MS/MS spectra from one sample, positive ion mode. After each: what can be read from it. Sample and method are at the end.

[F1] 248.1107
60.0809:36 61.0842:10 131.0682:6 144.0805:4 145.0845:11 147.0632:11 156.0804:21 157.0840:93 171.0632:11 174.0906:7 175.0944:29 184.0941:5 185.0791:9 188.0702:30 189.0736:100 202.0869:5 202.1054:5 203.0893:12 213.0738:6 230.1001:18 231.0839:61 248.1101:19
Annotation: Neutral losses: NH3 to 231.0839, H2O to 230.1001, CH3NO to 203.0893. By mass alone: 156.0804 C11H10N+, 60.0809 C3H10N+. Observed at 8.8 min.

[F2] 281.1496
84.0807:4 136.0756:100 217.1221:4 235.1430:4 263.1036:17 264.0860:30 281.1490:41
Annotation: Ion C14H21N2O4+, likely [M+H]+ of C14H20N2O4; structure open. Class: Carboxylic acids and derivatives. Observed at 8.7 min.
Structure candidates for C14H20N2O4 [M+H]+, most likely first: 11% Tyrosyl-Valine, CC(C)C(NC(=O)C(N)Cc1ccc(O)cc1)C(=O)O; 3% CCCC(NC(=O)C(N)Cc1ccc(O)cc1)C(=O)O (in silico); 86% something else
Peak assignments: 84.0807: C5H10N+ (C9H11NO4 lost); 136.0756: C8H10NO+ (C6H11NO3 lost); 235.1430: C13H19N2O2+ (CH2O2 lost); 281.1490: C14H21N2O4+ (precursor)

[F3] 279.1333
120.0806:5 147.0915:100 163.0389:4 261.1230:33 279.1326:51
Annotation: Likely alpha-ribazole, Cc1cc2ncn(C3OC(CO)C(O)C3O)c2cc1C (C14H18N2O4, [M+H]+). Class: Nucleoside and nucleotide analogues. Observed at 8.7 min.
Structure candidates for C14H18N2O4 [M+H]+, most likely first: 79% alpha-ribazole, Cc1cc2ncn(C3OC(CO)C(O)C3O)c2cc1C; 21% something else
Peak assignments: 120.0806: C8H10N+ (C6H9NO4 lost); 147.0915: C9H11N2+ (C5H8O4 lost); 163.0389: C9H7O3+ (C5H12N2O lost); 261.1230: C14H17N2O3+ (H2O lost); 279.1326: C14H19N2O4+ (precursor)

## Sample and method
Source: Homo sapiens
Sample metadata: material: stool; treatment: vegan diet; extract: wet; method: LC-MS/MS positive, data-dependent MS2 setting IE2
Title: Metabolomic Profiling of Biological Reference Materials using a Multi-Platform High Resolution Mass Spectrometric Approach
